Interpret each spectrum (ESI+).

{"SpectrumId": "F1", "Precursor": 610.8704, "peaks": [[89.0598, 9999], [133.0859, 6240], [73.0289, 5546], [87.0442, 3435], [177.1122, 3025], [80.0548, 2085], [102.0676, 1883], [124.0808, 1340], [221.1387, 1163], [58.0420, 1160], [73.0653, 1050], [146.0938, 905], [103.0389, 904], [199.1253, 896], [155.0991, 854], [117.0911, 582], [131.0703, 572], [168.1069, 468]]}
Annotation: Fragments with one fitting formula: 133.0859 C6H13O3+, 131.0703 C6H11O3+, 117.0911 C6H13O2+, 103.0389 C4H7O3+, 89.0598 C4H9O2+, 87.0442 C4H7O2+, 73.0653 C4H9O+, 73.0289 C3H5O2+. Often a marker: 133.0859 (polyethylene glycol unit), 89.0598 (polyethylene glycol unit); isomers are possible. The spectrum may be mixed. Retention time: 649 s. CE 30.

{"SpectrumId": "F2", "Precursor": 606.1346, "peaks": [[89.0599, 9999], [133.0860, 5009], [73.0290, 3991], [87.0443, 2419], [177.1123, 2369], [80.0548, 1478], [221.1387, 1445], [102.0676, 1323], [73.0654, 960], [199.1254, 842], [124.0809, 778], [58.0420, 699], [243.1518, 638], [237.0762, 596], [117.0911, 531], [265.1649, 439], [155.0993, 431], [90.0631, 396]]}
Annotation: Reads as multiply charged ion. Another ion of the same compound would help confirm this. Confidence 0.90. The spectrum may be mixed. Retention time: 643 s. CE 30.

{"SpectrumId": "F3", "Precursor": 620.3849, "peaks": [[89.0599, 9999, "C4H9O2+"], [73.0290, 7558, "C3H5O2+"], [237.0761, 4960, "C12H13O5+"], [133.0860, 4895, "C6H13O3+"], [87.0443, 2588, "C4H7O2+"], [193.0497, 2350, "C10H9O4+"], [177.1123, 2185, "C8H17O4+"], [221.1389, 1230, "C10H21O5+"], [149.0237, 1124, "C8H5O3+"], [110.0364, 1099, "C6H6O2+•"], [80.0548, 1012], [73.0653, 939, "C4H9O+"], [102.0676, 884], [199.1253, 628], [58.0420, 614], [117.0911, 552, "C6H13O2+"], [124.0807, 465], [131.0704, 424, "C6H11O3+"]]}
Annotation: Ion formula probably C27H58NO14+. Confidence 0.56. The spectrum may be mixed. Retention time: 645 s. CE 30.
Structure candidates for C27H54O14 [M+NH4]+, most likely first: CCOC(=O)CCOCCOCCOCCOCCOCCOCCOCCOCCOCCOCCOCCO, p=0.39 | none of these, p=0.61

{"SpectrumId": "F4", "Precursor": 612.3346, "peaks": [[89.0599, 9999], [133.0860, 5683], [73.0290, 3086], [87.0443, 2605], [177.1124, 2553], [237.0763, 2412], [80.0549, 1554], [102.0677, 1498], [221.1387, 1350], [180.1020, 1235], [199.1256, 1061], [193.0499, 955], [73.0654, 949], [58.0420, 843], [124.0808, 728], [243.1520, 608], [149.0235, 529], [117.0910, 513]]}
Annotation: Fragments with one fitting formula: 133.0860 C6H13O3+, 117.0910 C6H13O2+, 89.0599 C4H9O2+, 87.0443 C4H7O2+, 73.0654 C4H9O+, 73.0290 C3H5O2+. Often a marker: 133.0860 (polyethylene glycol unit), 89.0599 (polyethylene glycol unit); isomers are possible. The spectrum may be mixed. Retention time: 647 s. CE 30.

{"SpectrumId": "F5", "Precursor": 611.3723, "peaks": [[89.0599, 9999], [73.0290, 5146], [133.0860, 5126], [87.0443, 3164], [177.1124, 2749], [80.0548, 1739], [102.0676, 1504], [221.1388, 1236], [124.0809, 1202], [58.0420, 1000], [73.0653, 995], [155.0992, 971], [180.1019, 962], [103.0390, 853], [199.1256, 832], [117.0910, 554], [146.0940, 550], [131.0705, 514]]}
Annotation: Fragments with one fitting formula: 133.0860 C6H13O3+, 131.0705 C6H11O3+, 117.0910 C6H13O2+, 103.0390 C4H7O3+, 89.0599 C4H9O2+, 87.0443 C4H7O2+, 73.0653 C4H9O+, 73.0290 C3H5O2+. Often a marker: 133.0860 (polyethylene glycol unit), 89.0599 (polyethylene glycol unit); isomers are possible. The spectrum may be mixed. Retention time: 649 s. CE 30.

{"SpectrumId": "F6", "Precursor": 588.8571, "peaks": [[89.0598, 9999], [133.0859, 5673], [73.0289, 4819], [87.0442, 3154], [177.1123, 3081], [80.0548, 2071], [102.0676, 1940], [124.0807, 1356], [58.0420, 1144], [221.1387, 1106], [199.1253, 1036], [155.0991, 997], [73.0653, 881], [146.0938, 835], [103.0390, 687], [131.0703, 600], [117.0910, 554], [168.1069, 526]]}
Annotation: Fragments with one fitting formula: 133.0859 C6H13O3+, 131.0703 C6H11O3+, 117.0910 C6H13O2+, 103.0390 C4H7O3+, 89.0598 C4H9O2+, 87.0442 C4H7O2+, 73.0653 C4H9O+, 73.0289 C3H5O2+. Often a marker: 133.0859 (polyethylene glycol unit), 89.0598 (polyethylene glycol unit); isomers are possible. The spectrum may be mixed. Retention time: 644 s. CE 30.

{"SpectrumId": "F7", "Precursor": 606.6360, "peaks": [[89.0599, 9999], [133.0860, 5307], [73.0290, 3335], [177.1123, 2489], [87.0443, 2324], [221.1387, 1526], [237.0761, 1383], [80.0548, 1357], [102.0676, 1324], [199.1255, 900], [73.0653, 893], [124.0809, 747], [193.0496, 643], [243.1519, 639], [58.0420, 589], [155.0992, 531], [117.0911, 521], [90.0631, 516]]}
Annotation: Fragments with one fitting formula: 133.0860 C6H13O3+, 117.0911 C6H13O2+, 89.0599 C4H9O2+, 87.0443 C4H7O2+, 73.0653 C4H9O+, 73.0290 C3H5O2+. Often a marker: 133.0860 (polyethylene glycol unit), 89.0599 (polyethylene glycol unit); isomers are possible. The spectrum may be mixed. Retention time: 643 s. CE 30.

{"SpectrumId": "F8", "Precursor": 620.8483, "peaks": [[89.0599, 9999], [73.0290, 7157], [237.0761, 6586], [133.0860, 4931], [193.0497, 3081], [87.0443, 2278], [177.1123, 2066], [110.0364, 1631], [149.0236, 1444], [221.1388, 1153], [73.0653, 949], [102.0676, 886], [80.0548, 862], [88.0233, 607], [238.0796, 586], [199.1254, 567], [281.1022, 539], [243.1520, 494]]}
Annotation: Fragments with one fitting formula: 133.0860 C6H13O3+, 89.0599 C4H9O2+, 87.0443 C4H7O2+, 73.0653 C4H9O+, 73.0290 C3H5O2+. Often a marker: 133.0860 (polyethylene glycol unit), 89.0599 (polyethylene glycol unit); isomers are possible. The spectrum may be mixed. Retention time: 645 s. CE 30.

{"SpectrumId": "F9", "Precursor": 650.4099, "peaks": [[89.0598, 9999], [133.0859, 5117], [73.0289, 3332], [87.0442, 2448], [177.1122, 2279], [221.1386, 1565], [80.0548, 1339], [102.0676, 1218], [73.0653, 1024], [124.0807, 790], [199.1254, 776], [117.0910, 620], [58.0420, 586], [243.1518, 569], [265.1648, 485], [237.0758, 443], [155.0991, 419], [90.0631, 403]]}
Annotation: Fragments with one fitting formula: 133.0859 C6H13O3+, 117.0910 C6H13O2+, 89.0598 C4H9O2+, 87.0442 C4H7O2+, 73.0653 C4H9O+, 73.0289 C3H5O2+. Often a marker: 133.0859 (polyethylene glycol unit), 89.0598 (polyethylene glycol unit); isomers are possible. The spectrum may be mixed. Retention time: 653 s. CE 30.

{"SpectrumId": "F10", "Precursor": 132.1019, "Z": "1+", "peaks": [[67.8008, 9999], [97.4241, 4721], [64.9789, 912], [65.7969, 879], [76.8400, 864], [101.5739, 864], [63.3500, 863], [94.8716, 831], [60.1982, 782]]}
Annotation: Composition C6H14NO2+; not identified further. A better scan would help confirm this. Some main peaks are unassigned, so the spectrum may be mixed. Retention time: 644 s. CE 30.

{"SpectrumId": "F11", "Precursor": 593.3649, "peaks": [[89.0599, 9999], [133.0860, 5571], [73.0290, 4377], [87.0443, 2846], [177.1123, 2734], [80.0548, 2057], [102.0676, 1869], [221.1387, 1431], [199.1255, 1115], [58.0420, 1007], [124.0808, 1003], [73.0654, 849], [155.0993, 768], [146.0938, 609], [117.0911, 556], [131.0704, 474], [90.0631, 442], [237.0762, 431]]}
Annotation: Fragments with one fitting formula: 133.0860 C6H13O3+, 117.0911 C6H13O2+, 89.0599 C4H9O2+, 87.0443 C4H7O2+, 73.0654 C4H9O+, 73.0290 C3H5O2+. Often a marker: 133.0860 (polyethylene glycol unit), 89.0599 (polyethylene glycol unit); isomers are possible. The spectrum may be mixed. Retention time: 643 s. CE 30.

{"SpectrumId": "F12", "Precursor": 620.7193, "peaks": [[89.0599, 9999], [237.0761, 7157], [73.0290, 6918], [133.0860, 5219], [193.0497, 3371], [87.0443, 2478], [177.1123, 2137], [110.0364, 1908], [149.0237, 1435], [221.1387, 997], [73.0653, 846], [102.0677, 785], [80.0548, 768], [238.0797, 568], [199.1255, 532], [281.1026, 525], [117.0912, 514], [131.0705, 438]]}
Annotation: Fragments with one fitting formula: 133.0860 C6H13O3+, 117.0912 C6H13O2+, 89.0599 C4H9O2+, 87.0443 C4H7O2+, 73.0653 C4H9O+, 73.0290 C3H5O2+. Often a marker: 133.0860 (polyethylene glycol unit), 89.0599 (polyethylene glycol unit); isomers are possible. The spectrum may be mixed. Retention time: 645 s. CE 30.

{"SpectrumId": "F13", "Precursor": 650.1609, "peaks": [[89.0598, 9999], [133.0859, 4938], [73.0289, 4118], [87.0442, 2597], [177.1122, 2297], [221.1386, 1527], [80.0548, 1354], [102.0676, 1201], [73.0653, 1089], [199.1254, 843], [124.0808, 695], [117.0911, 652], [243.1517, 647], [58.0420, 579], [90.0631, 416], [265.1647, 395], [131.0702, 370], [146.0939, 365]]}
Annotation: Fragments with one fitting formula: 133.0859 C6H13O3+, 117.0911 C6H13O2+, 89.0598 C4H9O2+, 87.0442 C4H7O2+, 73.0653 C4H9O+, 73.0289 C3H5O2+. Often a marker: 133.0859 (polyethylene glycol unit), 89.0598 (polyethylene glycol unit); isomers are possible. The spectrum may be mixed. Retention time: 652 s. CE 30.

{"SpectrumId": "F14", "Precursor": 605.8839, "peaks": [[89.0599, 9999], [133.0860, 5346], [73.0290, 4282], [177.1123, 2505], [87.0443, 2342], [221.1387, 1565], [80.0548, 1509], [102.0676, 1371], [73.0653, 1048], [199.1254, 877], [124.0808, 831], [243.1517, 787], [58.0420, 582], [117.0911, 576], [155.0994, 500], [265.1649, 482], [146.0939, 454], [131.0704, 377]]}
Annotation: Fragments with one fitting formula: 133.0860 C6H13O3+, 117.0911 C6H13O2+, 89.0599 C4H9O2+, 87.0443 C4H7O2+, 73.0653 C4H9O+, 73.0290 C3H5O2+. Often a marker: 133.0860 (polyethylene glycol unit), 89.0599 (polyethylene glycol unit); isomers are possible. The spectrum may be mixed. Retention time: 643 s. CE 30.

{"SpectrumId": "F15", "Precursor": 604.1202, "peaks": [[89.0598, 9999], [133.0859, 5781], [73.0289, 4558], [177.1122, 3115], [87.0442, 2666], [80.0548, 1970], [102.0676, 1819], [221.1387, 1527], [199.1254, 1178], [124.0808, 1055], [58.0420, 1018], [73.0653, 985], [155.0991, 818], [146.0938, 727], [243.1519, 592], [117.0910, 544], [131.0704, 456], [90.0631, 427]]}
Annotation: Fragments with one fitting formula: 133.0859 C6H13O3+, 117.0910 C6H13O2+, 89.0598 C4H9O2+, 87.0442 C4H7O2+, 73.0653 C4H9O+, 73.0289 C3H5O2+. Often a marker: 133.0859 (polyethylene glycol unit), 89.0598 (polyethylene glycol unit); isomers are possible. The spectrum may be mixed. Retention time: 646 s. CE 30.

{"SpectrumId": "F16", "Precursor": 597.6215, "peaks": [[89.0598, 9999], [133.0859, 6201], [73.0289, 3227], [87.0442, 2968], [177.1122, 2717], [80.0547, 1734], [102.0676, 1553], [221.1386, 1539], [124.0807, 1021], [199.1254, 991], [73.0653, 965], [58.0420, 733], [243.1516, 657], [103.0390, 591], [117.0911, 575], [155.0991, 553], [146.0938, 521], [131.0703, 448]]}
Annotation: Fragments with one fitting formula: 133.0859 C6H13O3+, 117.0911 C6H13O2+, 103.0390 C4H7O3+, 89.0598 C4H9O2+, 87.0442 C4H7O2+, 73.0653 C4H9O+, 73.0289 C3H5O2+. Often a marker: 133.0859 (polyethylene glycol unit), 89.0598 (polyethylene glycol unit); isomers are possible. The spectrum may be mixed. Retention time: 644 s. CE 30.

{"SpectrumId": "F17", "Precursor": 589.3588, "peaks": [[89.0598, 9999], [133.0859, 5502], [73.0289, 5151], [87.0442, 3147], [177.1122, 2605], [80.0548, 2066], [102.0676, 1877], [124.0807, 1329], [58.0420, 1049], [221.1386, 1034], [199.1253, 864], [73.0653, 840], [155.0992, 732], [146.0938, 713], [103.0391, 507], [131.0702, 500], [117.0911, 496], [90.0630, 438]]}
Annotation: Fragments with one fitting formula: 133.0859 C6H13O3+, 131.0702 C6H11O3+, 103.0391 C4H7O3+, 89.0598 C4H9O2+, 87.0442 C4H7O2+, 73.0653 C4H9O+, 73.0289 C3H5O2+. Often a marker: 133.0859 (polyethylene glycol unit), 89.0598 (polyethylene glycol unit); isomers are possible. The spectrum may be mixed. Retention time: 644 s. CE 30.

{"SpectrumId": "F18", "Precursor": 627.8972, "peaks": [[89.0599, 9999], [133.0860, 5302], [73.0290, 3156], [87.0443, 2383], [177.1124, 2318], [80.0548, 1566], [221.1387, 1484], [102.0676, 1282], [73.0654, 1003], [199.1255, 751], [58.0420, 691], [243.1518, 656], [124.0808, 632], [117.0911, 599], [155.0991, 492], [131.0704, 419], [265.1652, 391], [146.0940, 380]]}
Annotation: Fragments with one fitting formula: 133.0860 C6H13O3+, 117.0911 C6H13O2+, 89.0599 C4H9O2+, 87.0443 C4H7O2+, 73.0654 C4H9O+, 73.0290 C3H5O2+. Often a marker: 133.0860 (polyethylene glycol unit), 89.0599 (polyethylene glycol unit); isomers are possible. The spectrum may be mixed. Retention time: 647 s. CE 30.

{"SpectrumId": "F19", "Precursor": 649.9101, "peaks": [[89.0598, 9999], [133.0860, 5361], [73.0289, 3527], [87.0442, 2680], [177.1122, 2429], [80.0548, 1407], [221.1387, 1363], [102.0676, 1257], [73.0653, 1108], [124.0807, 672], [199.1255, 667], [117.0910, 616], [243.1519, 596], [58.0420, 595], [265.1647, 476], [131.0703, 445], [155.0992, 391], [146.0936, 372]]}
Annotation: Fragments with one fitting formula: 133.0860 C6H13O3+, 117.0910 C6H13O2+, 89.0598 C4H9O2+, 87.0442 C4H7O2+, 73.0653 C4H9O+, 73.0289 C3H5O2+. Often a marker: 133.0860 (polyethylene glycol unit), 89.0598 (polyethylene glycol unit); isomers are possible. The spectrum may be mixed. Retention time: 652 s. CE 30.

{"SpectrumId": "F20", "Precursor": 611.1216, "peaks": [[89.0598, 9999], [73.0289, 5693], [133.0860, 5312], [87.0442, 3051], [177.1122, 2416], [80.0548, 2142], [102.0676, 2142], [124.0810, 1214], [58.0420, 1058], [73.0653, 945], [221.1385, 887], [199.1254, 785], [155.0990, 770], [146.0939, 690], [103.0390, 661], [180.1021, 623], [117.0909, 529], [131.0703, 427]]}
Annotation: Fragments with one fitting formula: 133.0860 C6H13O3+, 117.0909 C6H13O2+, 103.0390 C4H7O3+, 89.0598 C4H9O2+, 87.0442 C4H7O2+, 73.0653 C4H9O+, 73.0289 C3H5O2+. Often a marker: 133.0860 (polyethylene glycol unit), 89.0598 (polyethylene glycol unit); isomers are possible. The spectrum may be mixed. Retention time: 648 s. CE 30.

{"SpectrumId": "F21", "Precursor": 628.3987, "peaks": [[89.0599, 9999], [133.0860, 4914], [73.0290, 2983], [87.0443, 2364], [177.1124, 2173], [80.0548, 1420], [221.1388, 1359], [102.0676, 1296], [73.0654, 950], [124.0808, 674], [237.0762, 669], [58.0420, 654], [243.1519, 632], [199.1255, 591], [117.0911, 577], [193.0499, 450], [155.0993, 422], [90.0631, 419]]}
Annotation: Fragments with one fitting formula: 133.0860 C6H13O3+, 117.0911 C6H13O2+, 89.0599 C4H9O2+, 87.0443 C4H7O2+, 73.0654 C4H9O+, 73.0290 C3H5O2+. Often a marker: 133.0860 (polyethylene glycol unit), 89.0599 (polyethylene glycol unit); isomers are possible. Ranked ion formulas (unconfirmed): C33H59NO8P+ (score 0.41, explains 88%). The spectrum may be mixed. Retention time: 648 s. CE 30.

{"SpectrumId": "F22", "Precursor": 490.3530, "peaks": [[490.3530, 9999, "precursor"], [430.3318, 6606, "C27H44NO3+ loss of C2H4O2"], [89.0598, 3361], [273.2215, 3127, "C19H29O+"], [73.0289, 2473, "C3H5O2+"], [161.1326, 2340, "C12H17+"], [383.2945, 1969, "C26H39O2+"], [412.3212, 1953, "C27H42NO2+ loss of C2H6O3"], [133.0860, 1532], [255.2104, 1376, "C19H27+"], [87.0442, 1229, "C4H7O2+"], [431.3356, 1119], [121.0647, 984, "C8H9O+"], [472.3431, 879, "C29H46NO4+ loss of H2O"], [177.1124, 793], [70.0657, 771, "C4H8N+"], [100.0757, 733, "C5H10NO+"], [102.0676, 721]]}
Annotation: Ion formula probably C29H48NO5+. Confidence 0.69. Retention time: 652 s. CE 30.

{"SpectrumId": "F23", "Precursor": 609.3283, "peaks": [[180.1020, 9999, "C10H14NO2+"], [89.0598, 9452], [73.0289, 5253, "C3H5O2+"], [303.1707, 5219, "C17H23N2O3+"], [133.0860, 5053], [87.0442, 2951, "C4H7O2+"], [177.1123, 2707], [80.0548, 1418], [221.1387, 1285], [484.2447, 1285, "C26H34N3O6+"], [102.0676, 1247], [124.0760, 1239, "C7H10NO+"], [73.0653, 983, "C4H9O+"], [199.1255, 959], [58.0420, 813], [609.3278, 725, "precursor"], [103.0390, 665, "C4H7O3+"], [164.0707, 645, "C9H10NO2+"]]}
Annotation: Likely formula C33H44N4O7 ([M+H]+, ion C33H45N4O7+). Likely class: Tetrapyrroles and derivatives. Confidence 0.88. The spectrum may be mixed. Retention time: 645 s. CE 30.
Structure candidates for C33H44N4O7 [M+H]+, most likely first: CCC1=C(C)C(Cc2[nH]c(Cc3[nH]c(CC4NC(=O)C(C)=C4CCO)c(C)c3CCC(=O)O)c(CCC(=O)O)c2C)NC1=O, p=0.18 | CCC1=C(C)C(Cc2[nH]c(Cc3[nH]c(C=C4NC(=O)C(C)C4CC)c(C)c3CCC(=O)O)c(CCC(=O)O)c2CO)NC1=O, p=0.04 | none of these, p=0.78

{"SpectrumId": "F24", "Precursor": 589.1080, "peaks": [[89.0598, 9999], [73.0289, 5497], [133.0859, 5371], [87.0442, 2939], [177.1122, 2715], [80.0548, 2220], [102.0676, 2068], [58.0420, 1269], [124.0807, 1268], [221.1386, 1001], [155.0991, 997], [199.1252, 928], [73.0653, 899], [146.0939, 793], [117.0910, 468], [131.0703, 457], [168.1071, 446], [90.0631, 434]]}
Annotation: Fragments with one fitting formula: 133.0859 C6H13O3+, 89.0598 C4H9O2+, 87.0442 C4H7O2+, 73.0653 C4H9O+, 73.0289 C3H5O2+. Often a marker: 133.0859 (polyethylene glycol unit), 89.0598 (polyethylene glycol unit); isomers are possible. The spectrum may be mixed. Retention time: 644 s. CE 30.

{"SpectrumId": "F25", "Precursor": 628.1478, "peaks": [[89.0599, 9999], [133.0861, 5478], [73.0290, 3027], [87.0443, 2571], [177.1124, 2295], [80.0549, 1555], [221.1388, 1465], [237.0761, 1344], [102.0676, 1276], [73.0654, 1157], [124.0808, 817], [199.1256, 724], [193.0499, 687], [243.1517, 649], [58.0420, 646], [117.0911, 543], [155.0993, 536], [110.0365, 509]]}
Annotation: Fragments with one fitting formula: 133.0861 C6H13O3+, 117.0911 C6H13O2+, 89.0599 C4H9O2+, 87.0443 C4H7O2+, 73.0654 C4H9O+, 73.0290 C3H5O2+. Often a marker: 133.0861 (polyethylene glycol unit), 89.0599 (polyethylene glycol unit); isomers are possible. The spectrum may be mixed. Retention time: 647 s. CE 30.

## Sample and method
Acquired on: Thermo Scientific Q Exactive Plus
Accession: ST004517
